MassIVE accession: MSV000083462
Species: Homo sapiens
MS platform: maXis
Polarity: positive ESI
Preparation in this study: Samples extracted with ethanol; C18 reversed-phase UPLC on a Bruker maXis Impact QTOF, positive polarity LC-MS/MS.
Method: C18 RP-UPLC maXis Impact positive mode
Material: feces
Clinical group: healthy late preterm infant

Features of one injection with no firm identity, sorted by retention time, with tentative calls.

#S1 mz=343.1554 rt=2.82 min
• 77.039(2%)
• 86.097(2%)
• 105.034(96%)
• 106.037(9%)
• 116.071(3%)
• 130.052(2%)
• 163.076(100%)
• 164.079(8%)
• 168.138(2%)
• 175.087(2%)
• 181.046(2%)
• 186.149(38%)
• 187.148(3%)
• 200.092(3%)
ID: C20H23O5+; most likely C20H22O5 as [M+H]+. No structure assigned. A better scan would help confirm this. (p = 0.88).
Peak formulas, by exact mass: 105.034 = C7H5O+; 163.076 = C10H11O2+ (C10H12O3 lost)
Ranked candidates for C20H22O5 [M+H]+: Di(propylene glycol) dibenzoate, CC(COCC(C)OC(=O)c1ccccc1)OC(=O)c1ccccc1, p=28%; 2-(2-benzoyloxypropoxy)propyl benzoate, CC(COC(=O)c1ccccc1)OCC(C)OC(=O)c1ccccc1, p=17%; 3-(3-benzoyloxypropoxy)propyl benzoate, O=C(OCCCOCCCOC(=O)c1ccccc1)c1ccccc1, p=9%; 3-(2-benzoyloxypropoxy)propyl benzoate, CC(COCCCOC(=O)c1ccccc1)OC(=O)c1ccccc1, p=3%; none of these, p=43%

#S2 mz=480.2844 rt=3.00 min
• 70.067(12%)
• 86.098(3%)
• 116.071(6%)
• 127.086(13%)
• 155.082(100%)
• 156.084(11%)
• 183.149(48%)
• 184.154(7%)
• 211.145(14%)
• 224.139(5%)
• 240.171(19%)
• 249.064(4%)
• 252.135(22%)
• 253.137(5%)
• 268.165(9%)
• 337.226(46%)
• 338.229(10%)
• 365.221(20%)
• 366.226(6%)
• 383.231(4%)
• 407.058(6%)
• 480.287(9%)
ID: Tentatively CCC(C)C(NC(=O)C1CCCN1C(=O)CNC(=O)C1CCCN1)C(=O)N1CCCC1C(=O)O or a related isomer (C23H37N5O6, [M+H]+). Class: Polypeptides. (p = 0.55).
Peak formulas, by exact mass: 70.067 = C4H8N+; 116.071 = C5H10NO2+; 127.086 = C6H11N2O+; 155.082 = C7H11N2O2+; 183.149 = C10H19N2O+; 211.145 = C11H19N2O2+; 224.139 = C11H18N3O2+; 240.171 = C12H22N3O2+; 252.135 = C12H18N3O3+; 268.165 = C13H22N3O3+
Ranked candidates for C23H37N5O6 [M+H]+: CCC(C)C(NC(=O)C1CCCN1C(=O)CNC(=O)C1CCCN1)C(=O)N1CCCC1C(=O)O, p=55%; CC(C)CC(NC(=O)C1CCCN1C(=O)CNC(=O)C1CCCN1)C(=O)N1CCCC1C(=O)O (in silico), p=3%; none of these, p=42%

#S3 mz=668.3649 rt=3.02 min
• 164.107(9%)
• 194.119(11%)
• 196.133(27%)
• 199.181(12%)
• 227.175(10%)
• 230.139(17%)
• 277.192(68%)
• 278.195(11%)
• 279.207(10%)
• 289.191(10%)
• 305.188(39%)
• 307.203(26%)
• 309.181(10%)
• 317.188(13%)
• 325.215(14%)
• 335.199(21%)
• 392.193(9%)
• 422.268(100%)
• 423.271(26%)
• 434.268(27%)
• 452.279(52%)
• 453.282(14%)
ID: Ranked ion formulas (unconfirmed): C34H54NO12+ 0.75. Under C34H54NO12+: fragment formulas: 392.193 C17H30NO9+, 335.199 C23H27O2+, 325.215 C22H29O2+, 317.188 C23H25O+, 309.181 C21H25O2+, 307.203 C22H27O+, 305.188 C22H25O+, 289.191 C22H25+, 279.207 C21H27+, 277.192 C21H25+, 230.139 C11H20NO4+, 196.133 C11H18NO2+, 194.119 C11H16NO2+, 164.107 C10H14NO+.

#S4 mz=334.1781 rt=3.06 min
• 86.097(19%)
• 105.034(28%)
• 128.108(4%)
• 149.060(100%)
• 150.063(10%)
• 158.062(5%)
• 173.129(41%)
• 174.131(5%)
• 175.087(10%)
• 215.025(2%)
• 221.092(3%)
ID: Ion formula probably C15H25N3NaO4+. Another ion of the same compound would help confirm this. (p = 0.68).
Peak formulas, by exact mass: 86.097 = C5H12N+; 105.034 = C7H5O+; 128.108 = C7H14NO+; 149.060 = C9H9O2+ (C6H16N3NaO2 lost); 175.087 = C10H11N2O+ (C5H14NNaO3 lost)

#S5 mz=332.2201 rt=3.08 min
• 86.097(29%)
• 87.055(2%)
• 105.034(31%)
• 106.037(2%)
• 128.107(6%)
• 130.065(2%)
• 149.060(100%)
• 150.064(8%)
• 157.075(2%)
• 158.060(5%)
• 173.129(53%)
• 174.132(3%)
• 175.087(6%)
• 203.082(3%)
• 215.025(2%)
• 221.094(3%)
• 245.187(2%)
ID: Tentatively Ser-Leu-Ile, CCC(C)C(NC(=O)C(CC(C)C)NC(=O)C(N)CO)C(=O)O or a related isomer (C15H29N3O5, [M+H]+). Class: Carboxylic acids and derivatives. (p = 0.50).
Peak formulas, by exact mass: 86.097 = C5H12N+; 105.034 = C7H5O+; 128.107 = C7H14NO+; 149.060 = C9H9O2+ (C6H21N3O3 lost); 158.060 = C10H8NO+ (C5H22N2O4 lost); 173.129 = C8H17N2O2+ (C7H13NO3 lost); 175.087 = C10H11N2O+ (C5H19NO4 lost)
Ranked candidates for C15H29N3O5 [M+H]+: Ser-Leu-Leu, CC(C)CC(NC(=O)C(CC(C)C)NC(=O)C(N)CO)C(=O)O, p=15%; Ser-Ile-Leu, CCC(C)C(NC(=O)C(N)CO)C(=O)NC(CC(C)C)C(=O)O, p=5%; Ser-Leu-Ile, CCC(C)C(NC(=O)C(CC(C)C)NC(=O)C(N)CO)C(=O)O, p=4%; Ser-Ile-Ile, CCC(C)C(NC(=O)C(NC(=O)C(N)CO)C(C)CC)C(=O)O, p=4%; none of these, p=72%

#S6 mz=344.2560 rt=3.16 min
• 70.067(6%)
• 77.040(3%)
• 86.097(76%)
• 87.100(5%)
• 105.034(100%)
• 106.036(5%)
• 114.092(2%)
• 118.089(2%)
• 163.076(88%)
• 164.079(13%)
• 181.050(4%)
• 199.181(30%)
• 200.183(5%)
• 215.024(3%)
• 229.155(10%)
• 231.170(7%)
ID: C17H34N3O4+; most likely C17H33N3O4 as [M+H]+. No structure assigned. A better scan would help confirm this. (p = 0.93).
Peak formulas, by exact mass: 86.097 = C5H12N+; 105.034 = C7H5O+; 163.076 = C10H11O2+ (C7H23N3O2 lost); 181.050 = C9H9O4+ (C8H25N3 lost); 199.181 = C11H23N2O+ (C6H11NO3 lost); 229.155 = C11H21N2O3+ (C6H13NO lost); 231.170 = C11H23N2O3+ (C6H11NO lost)
Ranked candidates for C17H33N3O4 [M+H]+: Leu-Leu-Val, CC(C)CC(N)C(=O)NC(CC(C)C)C(=O)NC(C(=O)O)C(C)C, p=5%; Ile-Leu-Val, CCC(C)C(N)C(=O)NC(CC(C)C)C(=O)NC(C(=O)O)C(C)C, p=3%; Leu-Ile-Val, CCC(C)C(NC(=O)C(N)CC(C)C)C(=O)NC(C(=O)O)C(C)C, p=3%; none of these, p=89%

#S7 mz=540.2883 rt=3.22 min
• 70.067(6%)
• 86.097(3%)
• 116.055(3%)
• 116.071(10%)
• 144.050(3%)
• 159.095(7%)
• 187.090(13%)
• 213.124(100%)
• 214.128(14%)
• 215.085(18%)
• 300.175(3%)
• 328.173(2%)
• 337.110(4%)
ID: C25H42N5O6S+; most likely C25H41N5O6S as [M+H]+. No structure assigned. Class: Polypeptides. (p = 0.80).
Peak formulas, by exact mass: 70.067 = C4H8N+; 116.071 = C5H10NO2+; 159.095 = C7H15N2S+; 187.090 = C8H15N2OS+; 213.124 = C10H17N2O3+

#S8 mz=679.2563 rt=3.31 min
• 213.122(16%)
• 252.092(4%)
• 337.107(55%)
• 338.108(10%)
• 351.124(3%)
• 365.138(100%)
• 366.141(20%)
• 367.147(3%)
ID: Ion formula probably C38H40NaO10+. Another ion of the same compound would help confirm this. (p = 0.73).
Peak formulas, by exact mass: 213.122 = C13H18NaO+

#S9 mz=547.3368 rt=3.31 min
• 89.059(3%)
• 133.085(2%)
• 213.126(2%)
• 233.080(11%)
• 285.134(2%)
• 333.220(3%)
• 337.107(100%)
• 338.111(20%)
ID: Ion formula C24H51O13+; adduct and structure open. A better scan would help confirm this. Much of the strong signal is not assigned to this ion.

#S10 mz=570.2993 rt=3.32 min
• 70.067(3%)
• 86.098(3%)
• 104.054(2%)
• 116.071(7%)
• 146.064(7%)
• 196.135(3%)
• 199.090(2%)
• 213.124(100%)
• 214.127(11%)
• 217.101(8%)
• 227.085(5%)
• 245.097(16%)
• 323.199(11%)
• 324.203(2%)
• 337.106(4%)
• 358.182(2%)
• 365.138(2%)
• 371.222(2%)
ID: C26H44N5O7S+; most likely C26H43N5O7S as [M+H]+. No structure assigned. Class: Polypeptides. (p = 0.81).
Peak formulas, by exact mass: 116.071 = C5H10NO2+; 146.064 = C6H12NOS+; 213.124 = C10H17N2O3+

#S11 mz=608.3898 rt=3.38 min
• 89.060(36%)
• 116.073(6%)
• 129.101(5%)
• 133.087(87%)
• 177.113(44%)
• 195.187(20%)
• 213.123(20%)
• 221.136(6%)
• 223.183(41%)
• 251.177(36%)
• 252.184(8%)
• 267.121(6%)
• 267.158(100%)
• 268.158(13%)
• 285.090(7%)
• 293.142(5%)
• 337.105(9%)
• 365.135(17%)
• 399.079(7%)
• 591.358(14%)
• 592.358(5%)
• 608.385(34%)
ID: Tentatively HO-PEG13-OH, OCCOCCOCCOCCOCCOCCOCCOCCOCCOCCOCCOCCOCCO (C26H54O14, [M+NH4]+). Class: Organooxygen compounds. (p = 0.58).
Peak formulas, by exact mass: 89.060 = C4H9O2+; 133.087 = C6H13O3+; 177.113 = C8H17O4+; 221.136 = C10H21O5+; 251.177 = C19H23+; 267.121 = C14H19O5+; 267.158 = C15H23O4+; 591.358 = C26H55O14+ (NH3 lost); 592.358 = C25H54NO14+ (CH4 lost); 608.385 = precursor
Ranked candidates for C26H54O14 [M+NH4]+: HO-PEG13-OH, OCCOCCOCCOCCOCCOCCOCCOCCOCCOCCOCCOCCOCCO, p=58%; none of these, p=42%

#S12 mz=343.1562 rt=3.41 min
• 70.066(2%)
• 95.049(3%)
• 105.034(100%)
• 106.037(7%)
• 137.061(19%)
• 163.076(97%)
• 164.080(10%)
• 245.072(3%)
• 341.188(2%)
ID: Tentatively Di(propylene glycol) dibenzoate, CC(COCC(C)OC(=O)c1ccccc1)OC(=O)c1ccccc1 (C20H22O5, [M+H]+). (p = 0.60).
Peak formulas, by exact mass: 105.034 = C7H5O+; 137.061 = C8H9O2+; 163.076 = C10H11O2+ (C10H12O3 lost)
Ranked candidates for C20H22O5 [M+H]+: Di(propylene glycol) dibenzoate, CC(COCC(C)OC(=O)c1ccccc1)OC(=O)c1ccccc1, p=60%; 2-(2-benzoyloxypropoxy)propyl benzoate, CC(COC(=O)c1ccccc1)OCC(C)OC(=O)c1ccccc1, p=11%; 3-(3-benzoyloxypropoxy)propyl benzoate, O=C(OCCCOCCCOC(=O)c1ccccc1)c1ccccc1, p=10%; 2-(1-benzoyloxypropan-2-yloxy)propyl benzoate, CC(COC(=O)c1ccccc1)OC(C)COC(=O)c1ccccc1, p=9%; none of these, p=10%

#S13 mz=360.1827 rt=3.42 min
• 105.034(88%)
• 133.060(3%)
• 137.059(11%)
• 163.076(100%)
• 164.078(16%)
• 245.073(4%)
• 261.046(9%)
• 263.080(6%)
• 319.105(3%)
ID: Tentatively Di(propylene glycol) dibenzoate, CC(COCC(C)OC(=O)c1ccccc1)OC(=O)c1ccccc1 (C20H22O5, [M+NH4]+). (p = 0.62).
Peak formulas, by exact mass: 105.034 = C7H5O+; 137.059 = C8H9O2+; 163.076 = C10H11O2+ (C10H15NO3 lost)
Ranked candidates for C20H22O5 [M+NH4]+: Di(propylene glycol) dibenzoate, CC(COCC(C)OC(=O)c1ccccc1)OC(=O)c1ccccc1, p=62%; 2-(2-benzoyloxypropoxy)propyl benzoate, CC(COC(=O)c1ccccc1)OCC(C)OC(=O)c1ccccc1, p=14%; 2-(1-benzoyloxypropan-2-yloxy)propyl benzoate, CC(COC(=O)c1ccccc1)OC(C)COC(=O)c1ccccc1, p=6%; 3-(3-benzoyloxypropoxy)propyl benzoate, O=C(OCCCOCCCOC(=O)c1ccccc1)c1ccccc1, p=4%; none of these, p=14%

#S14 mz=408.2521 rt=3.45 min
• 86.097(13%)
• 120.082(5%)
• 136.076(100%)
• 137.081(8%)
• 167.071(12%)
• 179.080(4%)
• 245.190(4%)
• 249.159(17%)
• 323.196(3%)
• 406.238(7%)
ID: Tentatively Tyr-Leu-Ile, CCC(C)C(NC(=O)C(CC(C)C)NC(=O)C(N)Cc1ccc(O)cc1)C(=O)O or a related isomer (C21H33N3O5, [M+H]+). (p = 0.52).
Peak formulas, by exact mass: 86.097 = C5H12N+; 120.082 = C8H10N+; 136.076 = C8H10NO+; 167.071 = C9H11O3+; 245.190 = C17H25O+ (C4H9N3O4 lost); 249.159 = C14H21N2O2+ (C7H13NO3 lost)
Ranked candidates for C21H33N3O5 [M+H]+: Tyr-Leu-Leu, CC(C)CC(NC(=O)C(CC(C)C)NC(=O)C(N)Cc1ccc(O)cc1)C(=O)O, p=4%; Tyr-Leu-Ile, CCC(C)C(NC(=O)C(CC(C)C)NC(=O)C(N)Cc1ccc(O)cc1)C(=O)O, p=4%; Neurotensin 11-13, CCC(C)C(NC(=O)C(N)Cc1ccc(O)cc1)C(=O)NC(CC(C)C)C(=O)O, p=3%; Leu-Tyr-Ile, CCC(C)C(NC(=O)C(Cc1ccc(O)cc1)NC(=O)C(N)CC(C)C)C(=O)O, p=3%; none of these, p=86%

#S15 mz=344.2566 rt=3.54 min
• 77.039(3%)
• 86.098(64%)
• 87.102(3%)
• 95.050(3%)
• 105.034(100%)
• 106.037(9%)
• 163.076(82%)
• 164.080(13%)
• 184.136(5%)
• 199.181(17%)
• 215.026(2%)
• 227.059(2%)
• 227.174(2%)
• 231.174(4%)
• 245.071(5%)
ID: C17H34N3O4+; most likely C17H33N3O4 as [M+H]+. No structure assigned. A better scan would help confirm this. (p = 0.93).
Peak formulas, by exact mass: 86.098 = C5H12N+; 105.034 = C7H5O+; 163.076 = C10H11O2+ (C7H23N3O2 lost); 199.181 = C11H23N2O+ (C6H11NO3 lost)
Ranked candidates for C17H33N3O4 [M+H]+: Leu-Leu-Val, CC(C)CC(N)C(=O)NC(CC(C)C)C(=O)NC(C(=O)O)C(C)C, p=5%; Ile-Leu-Val, CCC(C)C(N)C(=O)NC(CC(C)C)C(=O)NC(C(=O)O)C(C)C, p=3%; Leu-Ile-Val, CCC(C)C(NC(=O)C(N)CC(C)C)C(=O)NC(C(=O)O)C(C)C, p=3%; none of these, p=89%

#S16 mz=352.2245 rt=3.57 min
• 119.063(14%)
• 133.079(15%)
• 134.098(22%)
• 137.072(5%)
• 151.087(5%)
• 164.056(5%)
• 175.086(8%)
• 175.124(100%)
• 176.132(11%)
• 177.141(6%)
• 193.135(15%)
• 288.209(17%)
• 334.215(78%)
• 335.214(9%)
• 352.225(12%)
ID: C18H30N3O4+; most likely C18H29N3O4 as [M+H]+. No structure assigned. A better scan would help confirm this. (p = 0.82).
Peak formulas, by exact mass: 134.098 = C9H12N+; 137.072 = C7H9N2O+; 151.087 = C8H11N2O+; 175.086 = C10H11N2O+ (C8H19NO3 lost); 175.124 = C11H15N2+ (C7H15NO4 lost); 193.135 = C11H17N2O+ (C7H13NO3 lost); 288.209 = C17H26N3O+ (CH2O2 + H2O lost); 334.215 = C18H28N3O3+ (H2O lost); 352.225 = precursor

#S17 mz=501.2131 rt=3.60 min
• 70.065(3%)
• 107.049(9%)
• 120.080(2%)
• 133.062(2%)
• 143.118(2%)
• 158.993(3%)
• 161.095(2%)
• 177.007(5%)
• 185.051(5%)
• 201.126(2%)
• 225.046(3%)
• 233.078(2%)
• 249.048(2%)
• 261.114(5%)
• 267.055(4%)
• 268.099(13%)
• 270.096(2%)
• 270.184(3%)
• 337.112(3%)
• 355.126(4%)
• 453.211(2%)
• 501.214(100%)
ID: Precursor loses CH4S to 453.211. Small ions: 70.065 C4H8N+. Often a marker: 70.065 (proline immonium); isomers are possible.

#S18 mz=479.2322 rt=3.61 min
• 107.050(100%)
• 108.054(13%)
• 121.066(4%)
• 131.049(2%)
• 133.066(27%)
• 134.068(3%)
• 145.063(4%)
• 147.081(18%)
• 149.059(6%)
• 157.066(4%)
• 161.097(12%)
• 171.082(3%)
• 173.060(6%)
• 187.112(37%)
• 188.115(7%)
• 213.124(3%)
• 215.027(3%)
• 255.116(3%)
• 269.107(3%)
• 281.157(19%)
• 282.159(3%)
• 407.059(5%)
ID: Tentatively OCC1OC(OC(CCc2ccc(O)cc2)CC(O)CCc2ccc(O)cc2)C(O)C(O)C1O or a related isomer (C25H34O9, [M+H]+). (p = 0.59).
Peak formulas, by exact mass: 107.050 = C7H7O+; 133.066 = C9H9O+; 147.081 = C10H11O+; 149.059 = C9H9O2+; 161.097 = C11H13O+; 173.060 = C11H9O2+; 187.112 = C13H15O+; 281.157 = C12H25O7+ (C13H10O2 lost)
Ranked candidates for C25H34O9 [M+H]+: OCC1OC(OC(CCc2ccc(O)cc2)CC(O)CCc2ccc(O)cc2)C(O)C(O)C1O, p=59%; OCC1OC(OC(CCCCc2ccc(O)c(O)c2)CCc2ccc(O)cc2)C(O)C(O)C1O, p=5%; none of these, p=36%

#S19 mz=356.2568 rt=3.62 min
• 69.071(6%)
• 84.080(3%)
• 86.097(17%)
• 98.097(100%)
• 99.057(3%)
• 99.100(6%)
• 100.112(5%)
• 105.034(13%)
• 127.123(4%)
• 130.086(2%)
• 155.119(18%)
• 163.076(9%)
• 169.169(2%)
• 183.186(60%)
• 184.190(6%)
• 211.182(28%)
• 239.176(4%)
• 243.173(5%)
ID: Ion formula probably C18H34N3O4+. (p = 0.70).
Peak formulas, by exact mass: 69.071 = C5H9+; 86.097 = C5H12N+; 98.097 = C6H12N+; 100.112 = C6H14N+; 105.034 = C7H5O+; 127.123 = C7H15N2+; 155.119 = C8H15N2O+; 163.076 = C10H11O2+ (C8H23N3O2 lost); 183.186 = C11H23N2+ (C7H11NO4 lost); 211.182 = C12H23N2O+ (C6H11NO3 lost); 243.173 = C17H23O+ (CH11N3O3 lost)

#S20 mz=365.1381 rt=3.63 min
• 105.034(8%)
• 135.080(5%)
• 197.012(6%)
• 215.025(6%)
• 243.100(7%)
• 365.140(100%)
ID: Tentatively Di(propylene glycol) dibenzoate, CC(COCC(C)OC(=O)c1ccccc1)OC(=O)c1ccccc1 or a related isomer (C20H22O5, [M+Na]+). A better scan would help confirm this. (p = 0.59).
Peak formulas, by exact mass: 105.034 = C7H5O+; 135.080 = C9H11O+
Ranked candidates for C20H22O5 [M+Na]+: Di(propylene glycol) dibenzoate, CC(COCC(C)OC(=O)c1ccccc1)OC(=O)c1ccccc1, p=10%; 3-(3-benzoyloxypropoxy)propyl benzoate, O=C(OCCCOCCCOC(=O)c1ccccc1)c1ccccc1, p=5%; 2-(2-benzoyloxypropoxy)propyl benzoate, CC(COC(=O)c1ccccc1)OCC(C)OC(=O)c1ccccc1, p=4%; [2-(benzoyloxymethyl)-2-(hydroxymethyl)butyl] benzoate, CCC(CO)(COC(=O)c1ccccc1)COC(=O)c1ccccc1, p=3%; none of these, p=78%

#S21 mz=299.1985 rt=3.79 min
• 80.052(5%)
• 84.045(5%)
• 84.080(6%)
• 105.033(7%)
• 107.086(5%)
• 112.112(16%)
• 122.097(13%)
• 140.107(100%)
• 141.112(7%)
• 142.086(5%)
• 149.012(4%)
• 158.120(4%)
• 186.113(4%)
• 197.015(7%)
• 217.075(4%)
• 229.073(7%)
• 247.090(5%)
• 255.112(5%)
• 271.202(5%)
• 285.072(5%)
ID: C15H27N2O4+; most likely C15H26N2O4 as [M+H]+. No structure assigned. A better scan would help confirm this. (p = 0.71).
Peak formulas, by exact mass: 84.045 = C4H6NO+; 84.080 = C5H10N+; 105.033 = C7H5O+ (C8H22N2O3 lost); 107.086 = C8H11+ (C7H16N2O4 lost); 112.112 = C7H14N+ (C8H13NO4 lost); 122.097 = C8H12N+ (C7H15NO4 lost); 140.107 = C8H14NO+ (C7H13NO3 lost); 142.086 = C7H12NO2+ (C8H15NO2 lost); 186.113 = C9H16NO3+ (C6H11NO lost); 271.202 = C14H27N2O3+ (CO lost)

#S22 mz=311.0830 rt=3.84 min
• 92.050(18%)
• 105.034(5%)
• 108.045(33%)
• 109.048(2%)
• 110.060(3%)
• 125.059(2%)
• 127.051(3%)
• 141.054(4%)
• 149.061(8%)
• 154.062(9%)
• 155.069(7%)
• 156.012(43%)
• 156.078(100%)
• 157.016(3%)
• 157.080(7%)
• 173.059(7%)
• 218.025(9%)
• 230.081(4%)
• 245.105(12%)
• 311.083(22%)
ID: [M+H]+ of C12H14N4O4S, probably Sulfadimethoxine, COc1cc(NS(=O)(=O)c2ccc(N)cc2)nc(OC)n1. Class: Benzene and substituted derivatives. (p = 0.79).
Peak formulas, by exact mass: 92.050 = C6H6N+; 105.034 = C7H5O+; 108.045 = C6H6NO+; 141.054 = C7H9O3+ (C5H6N4OS lost); 149.061 = C9H9O2+ (C3H6N4O2S lost); 155.069 = C8H11O3+ (C4H4N4OS lost); 156.012 = C6H6NO2S+ (C6H9N3O2 lost); 245.105 = C12H13N4O2+ (H2O2S lost); 311.083 = precursor
Ranked candidates for C12H14N4O4S [M+H]+: Sulfadimethoxine, COc1cc(NS(=O)(=O)c2ccc(N)cc2)nc(OC)n1, p=79%; sulphamoprine, COc1cc(OC)nc(NS(=O)(=O)c2ccc(N)cc2)n1, p=9%; Sulfadoxine, COc1ncnc(NS(=O)(=O)c2ccc(N)cc2)c1OC, p=5%; none of these, p=7%
